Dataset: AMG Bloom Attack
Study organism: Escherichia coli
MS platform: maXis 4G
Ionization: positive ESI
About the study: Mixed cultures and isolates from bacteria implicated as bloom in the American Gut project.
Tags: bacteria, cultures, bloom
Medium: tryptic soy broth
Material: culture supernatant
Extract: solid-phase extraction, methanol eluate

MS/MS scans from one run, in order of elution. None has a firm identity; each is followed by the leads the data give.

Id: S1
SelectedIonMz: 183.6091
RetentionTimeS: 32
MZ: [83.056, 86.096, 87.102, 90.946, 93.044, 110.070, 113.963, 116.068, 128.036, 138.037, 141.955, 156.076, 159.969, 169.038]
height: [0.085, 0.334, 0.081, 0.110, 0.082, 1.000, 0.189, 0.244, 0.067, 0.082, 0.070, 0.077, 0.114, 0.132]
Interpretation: Formula: undetermined. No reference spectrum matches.

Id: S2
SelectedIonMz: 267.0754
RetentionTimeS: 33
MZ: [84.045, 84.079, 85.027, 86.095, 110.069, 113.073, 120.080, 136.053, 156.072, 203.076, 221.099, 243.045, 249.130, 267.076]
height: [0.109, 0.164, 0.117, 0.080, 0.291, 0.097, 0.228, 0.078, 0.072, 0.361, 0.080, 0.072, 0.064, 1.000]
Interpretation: Ion C10H16N2NaO3S+, likely [M+Na]+ of C10H16N2O3S; structure open. Likely class: Carboxylic acids and derivatives. Another ion of the same compound would help confirm this. Confidence 0.82.
Fragment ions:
  m/z 84.045 C4H6NO+
  m/z 84.079 C5H10N+
  m/z 85.027 C4H5O2+
  m/z 86.095 C5H12N+
  m/z 120.080 C8H10N+
  m/z 203.076 C9H12N2NaO2+
  m/z 267.076 C10H16N2NaO3S+ (precursor)

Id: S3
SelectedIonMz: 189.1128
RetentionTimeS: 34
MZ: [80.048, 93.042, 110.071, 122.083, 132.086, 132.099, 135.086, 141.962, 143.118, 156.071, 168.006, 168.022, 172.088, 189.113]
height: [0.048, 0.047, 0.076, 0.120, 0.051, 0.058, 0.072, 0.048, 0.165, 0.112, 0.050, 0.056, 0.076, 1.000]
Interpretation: Tentative composition C10H13N4+. This scan alone may not settle the call.

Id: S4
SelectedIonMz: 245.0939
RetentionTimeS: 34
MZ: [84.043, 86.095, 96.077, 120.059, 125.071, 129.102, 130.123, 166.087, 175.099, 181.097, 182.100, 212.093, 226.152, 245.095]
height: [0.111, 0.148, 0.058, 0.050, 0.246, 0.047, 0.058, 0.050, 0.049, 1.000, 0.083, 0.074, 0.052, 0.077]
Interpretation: Ion C10H17N2O3S+, likely [M+H]+ of C10H16N2O3S; structure open. Likely class: Carboxylic acids and derivatives. Confidence 0.83.
Possible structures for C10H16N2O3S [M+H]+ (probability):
  Cyclo(L-Pro-OMet), C[S+]([O-])CCC1NC(=O)C2CCCN2C1=O: 41%
  not listed: 59%
Fragment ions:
  m/z 84.043 C4H6NO+
  m/z 86.095 C5H12N+
  m/z 125.071 C6H9N2O+
  m/z 129.102 C6H13N2O+
  m/z 130.123 C7H16NO+
  m/z 181.097 C9H13N2O2+
  m/z 245.095 C10H17N2O3S+ (precursor)

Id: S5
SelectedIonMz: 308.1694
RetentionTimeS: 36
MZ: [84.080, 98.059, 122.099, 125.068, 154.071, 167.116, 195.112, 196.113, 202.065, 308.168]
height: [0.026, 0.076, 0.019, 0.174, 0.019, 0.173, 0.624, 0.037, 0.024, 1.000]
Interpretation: Ion C14H22N5O3+, likely [M+H]+ of C14H21N5O3; structure open. Confidence 0.79.
Fragment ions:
  m/z 84.080 C5H10N+
  m/z 98.059 C5H8NO+
  m/z 167.116 C9H15N2O+
  m/z 195.112 C10H15N2O2+
  m/z 308.168 C14H22N5O3+ (precursor)

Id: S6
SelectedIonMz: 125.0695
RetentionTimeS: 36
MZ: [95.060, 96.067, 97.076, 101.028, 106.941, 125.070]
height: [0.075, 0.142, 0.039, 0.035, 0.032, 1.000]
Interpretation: Low-mass fragments fit 97.076 C5H9N2+, 95.060 C5H7N2+. Formula: undetermined. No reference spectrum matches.

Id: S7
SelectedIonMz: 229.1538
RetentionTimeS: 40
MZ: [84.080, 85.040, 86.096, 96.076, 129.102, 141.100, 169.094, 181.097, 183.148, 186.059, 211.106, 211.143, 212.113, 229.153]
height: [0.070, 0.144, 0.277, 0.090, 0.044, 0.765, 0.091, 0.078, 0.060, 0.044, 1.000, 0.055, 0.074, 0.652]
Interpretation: Ion C11H21N2O3+, likely [M+H]+ of C11H20N2O3; structure open. Confidence 0.92.
Fragment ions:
  m/z 84.080 C5H10N+
  m/z 85.040 C3H5N2O+
  m/z 86.096 C5H12N+
  m/z 129.102 C6H13N2O+
  m/z 141.100 C7H13N2O+
  m/z 181.097 C9H13N2O2+
  m/z 183.148 C10H19N2O+
  m/z 211.143 C11H19N2O2+
  m/z 229.153 C11H21N2O3+ (precursor)

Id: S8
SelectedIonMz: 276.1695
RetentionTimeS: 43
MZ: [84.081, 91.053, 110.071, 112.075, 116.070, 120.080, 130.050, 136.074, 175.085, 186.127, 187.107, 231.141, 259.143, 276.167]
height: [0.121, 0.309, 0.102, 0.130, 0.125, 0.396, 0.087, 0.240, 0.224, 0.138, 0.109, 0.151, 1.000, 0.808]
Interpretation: Tentative composition C15H22N3O2+. This scan alone may not settle the call. Confidence 0.83.
Possible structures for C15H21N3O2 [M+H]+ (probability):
  3-(4-aminobutyl)-6-benzylpiperazine-2,5-dione, NCCCCC1NC(=O)C(Cc2ccccc2)NC1=O: 28%
  not listed: 72%
Fragment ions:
  m/z 84.081 C5H10N+
  m/z 91.053 C7H7+
  m/z 110.071 C5H8N3+
  m/z 112.075 C6H10NO+
  m/z 116.070 C5H10NO2+
  m/z 120.080 C8H10N+
  m/z 136.074 C8H10NO+
  m/z 175.085 C10H11N2O+
  m/z 186.127 C13H16N+
  m/z 259.143 C15H19N2O2+
  m/z 276.167 C15H22N3O2+ (precursor)

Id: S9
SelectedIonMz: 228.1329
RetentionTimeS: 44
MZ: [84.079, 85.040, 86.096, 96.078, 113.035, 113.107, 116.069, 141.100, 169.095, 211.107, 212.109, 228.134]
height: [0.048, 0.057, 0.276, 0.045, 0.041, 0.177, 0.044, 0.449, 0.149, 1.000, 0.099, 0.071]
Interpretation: Ion C10H18N3O3+, likely [M+H]+ of C10H17N3O3; structure open. Confidence 0.76.
Possible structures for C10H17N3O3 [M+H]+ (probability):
  CC(C)CC1NC(=O)C(CC(N)=O)NC1=O: 6%
  Cordycedipeptide A, CCC(C)C1NC(=O)C(CC(N)=O)NC1=O: 4%
  not listed: 90%
Fragment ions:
  m/z 84.079 C5H10N+
  m/z 85.040 C3H5N2O+
  m/z 86.096 C5H12N+
  m/z 96.078 C6H10N+
  m/z 113.035 C4H5N2O2+
  m/z 113.107 C6H13N2+
  m/z 116.069 C5H10NO2+
  m/z 141.100 C7H13N2O+
  m/z 169.095 C8H13N2O2+
  m/z 211.107 C10H15N2O3+
  m/z 228.134 C10H18N3O3+ (precursor)

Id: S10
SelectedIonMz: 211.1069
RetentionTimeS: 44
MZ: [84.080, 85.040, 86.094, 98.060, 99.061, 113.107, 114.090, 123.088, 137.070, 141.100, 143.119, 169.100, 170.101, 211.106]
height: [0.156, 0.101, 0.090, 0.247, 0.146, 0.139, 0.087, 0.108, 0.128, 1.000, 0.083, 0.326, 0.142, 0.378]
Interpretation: Composition C10H15N2O3+; not identified further. Likely class: Carboxylic acids and derivatives. This scan alone may not settle the call. Confidence 0.97.
Possible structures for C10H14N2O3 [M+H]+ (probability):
  1-acetyl-3-(2-methylpropylidene)piperazine-2,5-dione, CC(=O)N1CC(=O)NC(=CC(C)C)C1=O: 11%
  not listed: 89%
Fragment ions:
  m/z 84.080 C5H10N+
  m/z 85.040 C3H5N2O+
  m/z 98.060 C5H8NO+
  m/z 113.107 C6H13N2+
  m/z 114.090 C6H12NO+
  m/z 137.070 C7H9N2O+
  m/z 141.100 C7H13N2O+
  m/z 211.106 C10H15N2O3+ (precursor)

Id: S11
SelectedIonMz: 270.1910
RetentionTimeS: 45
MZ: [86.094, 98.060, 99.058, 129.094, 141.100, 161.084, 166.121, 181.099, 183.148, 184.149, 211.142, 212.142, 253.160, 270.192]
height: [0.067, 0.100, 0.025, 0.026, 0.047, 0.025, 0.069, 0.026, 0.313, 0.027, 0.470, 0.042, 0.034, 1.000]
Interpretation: Tentatively cyclo(L-Leu-Arg), CC(C)CC1NC(=O)C(CCCNC(=N)N)NC1=O or a related isomer (C12H23N5O2, [M+H]+). Likely class: Carboxylic acids and derivatives. Confidence 0.59.
Possible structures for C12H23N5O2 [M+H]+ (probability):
  cyclo(L-Leu-Arg), CC(C)CC1NC(=O)C(CCCNC(=N)N)NC1=O: 59%
  CCC(C)C1NC(=O)C(CCCNC(=N)N)NC1=O (in silico): 5%
  not listed: 36%
Fragment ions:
  m/z 98.060 C5H8NO+
  m/z 141.100 C7H13N2O+
  m/z 166.121 C10H16NO+
  m/z 183.148 C10H19N2O+
  m/z 211.142 C11H19N2O2+
  m/z 270.192 C12H24N5O2+ (precursor)

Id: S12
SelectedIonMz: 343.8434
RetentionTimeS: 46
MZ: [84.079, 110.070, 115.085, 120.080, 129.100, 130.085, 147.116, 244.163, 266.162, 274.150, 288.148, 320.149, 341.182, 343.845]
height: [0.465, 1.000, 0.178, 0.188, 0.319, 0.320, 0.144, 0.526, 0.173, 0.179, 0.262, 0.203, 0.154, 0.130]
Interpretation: Low-mass fragments fit 115.085 C5H11N2O+, 84.079 C5H10N+. Often a marker: 84.079 (lysine or pipecolate immonium); isomers are possible. Formula: undetermined. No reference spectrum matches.

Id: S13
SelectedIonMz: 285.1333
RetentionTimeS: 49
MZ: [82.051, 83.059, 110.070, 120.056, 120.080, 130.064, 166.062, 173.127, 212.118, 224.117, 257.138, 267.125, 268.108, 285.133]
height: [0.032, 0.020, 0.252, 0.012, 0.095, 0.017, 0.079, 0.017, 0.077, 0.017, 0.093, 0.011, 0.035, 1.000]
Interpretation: Tentative composition C15H17N4O2+. Confidence 0.68.
Fragment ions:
  m/z 83.059 C4H7N2+
  m/z 110.070 C5H8N3+
  m/z 120.080 C8H10N+
  m/z 130.064 C9H8N+
  m/z 212.118 C13H14N3+
  m/z 224.117 C14H14N3+
  m/z 257.138 C14H17N4O+
  m/z 268.108 C15H14N3O2+
  m/z 285.133 C15H17N4O2+ (precursor)

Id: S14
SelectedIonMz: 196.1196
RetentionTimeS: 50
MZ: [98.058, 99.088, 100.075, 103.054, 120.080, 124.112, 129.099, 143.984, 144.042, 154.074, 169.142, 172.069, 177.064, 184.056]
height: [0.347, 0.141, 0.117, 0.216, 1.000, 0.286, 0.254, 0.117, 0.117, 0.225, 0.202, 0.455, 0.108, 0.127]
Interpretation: Low-mass fragments fit 124.112 C8H14N+, 120.080 C8H10N+. Often a marker: 120.080 (phenylalanine immonium); isomers are possible. Formula: undetermined. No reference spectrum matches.

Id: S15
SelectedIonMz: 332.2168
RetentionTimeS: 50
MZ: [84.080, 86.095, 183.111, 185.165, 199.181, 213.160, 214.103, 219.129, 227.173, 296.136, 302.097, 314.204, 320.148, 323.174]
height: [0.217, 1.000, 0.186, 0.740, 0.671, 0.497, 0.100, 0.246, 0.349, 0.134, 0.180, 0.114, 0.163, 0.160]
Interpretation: Ion C15H30N3O5+, likely [M+H]+ of C15H29N3O5; structure open. This scan alone may not settle the call. Confidence 0.91.
Fragment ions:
  m/z 84.080 C5H10N+
  m/z 86.095 C5H12N+
  m/z 183.111 C9H15N2O2+
  m/z 185.165 C10H21N2O+
  m/z 199.181 C11H23N2O+
  m/z 213.160 C11H21N2O2+
  m/z 227.173 C12H23N2O2+
  m/z 314.204 C15H28N3O4+
